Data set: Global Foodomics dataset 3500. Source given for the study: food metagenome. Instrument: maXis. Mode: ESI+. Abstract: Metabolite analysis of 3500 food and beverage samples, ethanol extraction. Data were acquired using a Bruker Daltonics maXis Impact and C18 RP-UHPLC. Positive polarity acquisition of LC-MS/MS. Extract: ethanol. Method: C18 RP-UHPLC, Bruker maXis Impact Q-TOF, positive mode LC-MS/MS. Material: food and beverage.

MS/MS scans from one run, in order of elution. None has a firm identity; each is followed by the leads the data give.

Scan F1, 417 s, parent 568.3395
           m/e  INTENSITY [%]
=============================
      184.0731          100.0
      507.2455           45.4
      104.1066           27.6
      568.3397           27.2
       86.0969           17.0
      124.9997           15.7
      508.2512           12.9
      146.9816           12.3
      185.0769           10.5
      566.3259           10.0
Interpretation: Probably LPC 22:6, C30H50NO7P, as [M+H]+.

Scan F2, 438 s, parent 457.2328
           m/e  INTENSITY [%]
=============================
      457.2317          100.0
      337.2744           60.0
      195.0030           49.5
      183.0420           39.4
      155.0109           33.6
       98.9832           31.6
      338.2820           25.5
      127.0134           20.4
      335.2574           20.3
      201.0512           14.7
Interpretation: The ion is C21H39NaO7P+. Likely class: Glycerophospholipids. This scan alone may not settle the call.

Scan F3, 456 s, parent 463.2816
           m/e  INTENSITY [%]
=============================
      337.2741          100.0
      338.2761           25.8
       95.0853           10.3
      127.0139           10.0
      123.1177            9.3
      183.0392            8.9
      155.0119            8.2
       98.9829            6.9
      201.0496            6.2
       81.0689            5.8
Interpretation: [M+H]+ of C23H43O7P; a weak lead is CCCCCC=CCC=CCCCCCCCC(=O)OCC(O)COP(=O)(O)OCC or something close to it. Likely class: Glycerophospholipids. Another ion of the same compound would help confirm this.

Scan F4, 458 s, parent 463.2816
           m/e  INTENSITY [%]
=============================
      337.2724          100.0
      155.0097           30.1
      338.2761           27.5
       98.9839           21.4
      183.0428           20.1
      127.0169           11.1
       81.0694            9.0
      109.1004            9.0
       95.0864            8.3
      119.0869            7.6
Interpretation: [M+H]+ of C23H43O7P; a weak lead is CCCCCC=CCC=CCCCCCCCC(=O)OCC(O)COP(=O)(O)OCC or something close to it. Likely class: Glycerophospholipids.
Chance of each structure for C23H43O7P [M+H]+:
  CCCCCC=CCC=CCCCCCCCC(=O)OCC(O)COP(=O)(O)OCC 0.41
  CCCCCC=CCC=CCCCCCCCC(=O)OC(CO)COP(=O)(O)OCC (in silico) 0.05
  something else 0.54

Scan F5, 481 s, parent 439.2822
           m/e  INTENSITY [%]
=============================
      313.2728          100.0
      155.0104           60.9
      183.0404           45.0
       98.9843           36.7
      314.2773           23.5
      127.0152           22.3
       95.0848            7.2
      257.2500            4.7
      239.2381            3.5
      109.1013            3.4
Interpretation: [M+H]+ of C21H43O7P; a weak lead is CCCCCCCCCCCCCCCC(=O)OCC(O)COP(=O)(O)OCC or something close to it. Likely class: Glycerophospholipids.
Chance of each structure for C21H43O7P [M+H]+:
  CCCCCCCCCCCCCCCC(=O)OCC(O)COP(=O)(O)OCC 0.69
  CCCCCCCCCCCCCCCC(=O)OCC(O)COP(=O)(OC)OC 0.07
  something else 0.24

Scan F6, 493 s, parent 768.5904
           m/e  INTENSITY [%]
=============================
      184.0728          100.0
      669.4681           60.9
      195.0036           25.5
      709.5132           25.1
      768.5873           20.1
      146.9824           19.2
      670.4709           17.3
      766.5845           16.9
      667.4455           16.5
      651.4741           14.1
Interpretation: [M+H]+ of PC O-36:4, C44H82NO7P.

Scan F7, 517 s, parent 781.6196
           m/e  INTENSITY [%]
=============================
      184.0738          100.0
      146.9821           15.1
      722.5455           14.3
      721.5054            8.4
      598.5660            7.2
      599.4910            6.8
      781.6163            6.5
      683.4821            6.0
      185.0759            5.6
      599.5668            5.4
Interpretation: The ion is C43H87N2NaO6P+. Likely class: Sphingolipids. This scan alone may not settle the call.

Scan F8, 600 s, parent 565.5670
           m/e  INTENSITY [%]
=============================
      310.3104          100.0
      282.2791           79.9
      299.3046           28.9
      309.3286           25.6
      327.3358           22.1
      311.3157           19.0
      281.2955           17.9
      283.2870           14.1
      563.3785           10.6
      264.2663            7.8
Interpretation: [M+H]+ of C36H72N2O2; a weak lead is N-[2-(hexadecanoylamino)ethyl]octadecanamide, CCCCCCCCCCCCCCCCCC(=O)NCCNC(=O)CCCCCCCCCCCCCCC or something close to it. Likely class: Fatty Acyls.
Chance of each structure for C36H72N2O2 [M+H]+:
  N-[2-(hexadecanoylamino)ethyl]octadecanamide, CCCCCCCCCCCCCCCCCC(=O)NCCNC(=O)CCCCCCCCCCCCCCC 0.43
  something else 0.57

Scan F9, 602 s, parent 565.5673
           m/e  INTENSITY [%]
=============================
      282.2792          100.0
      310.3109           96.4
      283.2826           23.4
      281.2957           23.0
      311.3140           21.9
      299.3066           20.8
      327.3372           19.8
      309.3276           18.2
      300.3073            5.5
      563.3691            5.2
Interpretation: [M+H]+ of C36H72N2O2; a weak lead is N-[2-(hexadecanoylamino)ethyl]octadecanamide, CCCCCCCCCCCCCCCCCC(=O)NCCNC(=O)CCCCCCCCCCCCCCC or something close to it. Likely class: Fatty Acyls.
Chance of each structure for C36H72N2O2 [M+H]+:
  N-[2-(hexadecanoylamino)ethyl]octadecanamide, CCCCCCCCCCCCCCCCCC(=O)NCCNC(=O)CCCCCCCCCCCCCCC 0.43
  something else 0.57

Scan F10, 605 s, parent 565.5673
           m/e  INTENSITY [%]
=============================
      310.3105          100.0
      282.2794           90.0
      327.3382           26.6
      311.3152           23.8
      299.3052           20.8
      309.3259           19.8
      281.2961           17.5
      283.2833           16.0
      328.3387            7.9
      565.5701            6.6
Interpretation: [M+H]+ of C36H72N2O2; a weak lead is N-[2-(hexadecanoylamino)ethyl]octadecanamide, CCCCCCCCCCCCCCCCCC(=O)NCCNC(=O)CCCCCCCCCCCCCCC or something close to it. Likely class: Fatty Acyls.
Chance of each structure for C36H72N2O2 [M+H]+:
  N-[2-(hexadecanoylamino)ethyl]octadecanamide, CCCCCCCCCCCCCCCCCC(=O)NCCNC(=O)CCCCCCCCCCCCCCC 0.43
  something else 0.57

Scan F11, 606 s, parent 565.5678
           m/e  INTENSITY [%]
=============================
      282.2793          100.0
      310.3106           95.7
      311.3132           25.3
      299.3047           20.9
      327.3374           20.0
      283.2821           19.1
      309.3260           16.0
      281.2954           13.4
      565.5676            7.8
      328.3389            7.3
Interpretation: [M+H]+ of C36H72N2O2; a weak lead is N-[2-(hexadecanoylamino)ethyl]octadecanamide, CCCCCCCCCCCCCCCCCC(=O)NCCNC(=O)CCCCCCCCCCCCCCC or something close to it. Likely class: Fatty Acyls.
Chance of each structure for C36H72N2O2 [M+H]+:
  N-[2-(hexadecanoylamino)ethyl]octadecanamide, CCCCCCCCCCCCCCCCCC(=O)NCCNC(=O)CCCCCCCCCCCCCCC 0.43
  something else 0.57

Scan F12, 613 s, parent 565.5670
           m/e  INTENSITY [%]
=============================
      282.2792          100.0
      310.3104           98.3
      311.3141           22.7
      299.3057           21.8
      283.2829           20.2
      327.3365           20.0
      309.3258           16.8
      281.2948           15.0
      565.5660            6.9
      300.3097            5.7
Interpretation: [M+H]+ of C36H72N2O2; a weak lead is N-[2-(hexadecanoylamino)ethyl]octadecanamide, CCCCCCCCCCCCCCCCCC(=O)NCCNC(=O)CCCCCCCCCCCCCCC or something close to it. Likely class: Fatty Acyls.
Chance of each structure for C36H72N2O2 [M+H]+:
  N-[2-(hexadecanoylamino)ethyl]octadecanamide, CCCCCCCCCCCCCCCCCC(=O)NCCNC(=O)CCCCCCCCCCCCCCC 0.43
  something else 0.57

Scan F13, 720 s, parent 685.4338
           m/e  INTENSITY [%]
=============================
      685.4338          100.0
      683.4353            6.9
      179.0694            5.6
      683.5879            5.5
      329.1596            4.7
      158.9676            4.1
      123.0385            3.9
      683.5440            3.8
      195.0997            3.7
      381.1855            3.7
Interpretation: Ion formula probably C42H63NaO4P+. Another ion of the same compound would help confirm this.

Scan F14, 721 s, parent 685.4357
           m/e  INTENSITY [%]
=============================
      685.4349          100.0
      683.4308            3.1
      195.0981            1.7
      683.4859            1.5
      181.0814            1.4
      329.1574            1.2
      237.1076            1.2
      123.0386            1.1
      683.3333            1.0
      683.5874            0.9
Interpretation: The ion is C42H63NaO4P+. Another ion of the same compound would help confirm this.

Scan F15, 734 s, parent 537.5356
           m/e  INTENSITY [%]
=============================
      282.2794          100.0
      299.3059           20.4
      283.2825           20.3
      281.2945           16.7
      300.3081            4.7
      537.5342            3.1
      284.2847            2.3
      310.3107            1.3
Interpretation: [M+H]+ of C34H68N2O2; a weak lead is N-[2-(hexadecanoylamino)ethyl]hexadecanamide, CCCCCCCCCCCCCCCC(=O)NCCNC(=O)CCCCCCCCCCCCCCC or something close to it. Likely class: Fatty Acyls.
Chance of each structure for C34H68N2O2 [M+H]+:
  N-[2-(hexadecanoylamino)ethyl]hexadecanamide, CCCCCCCCCCCCCCCC(=O)NCCNC(=O)CCCCCCCCCCCCCCC 0.68
  something else 0.32
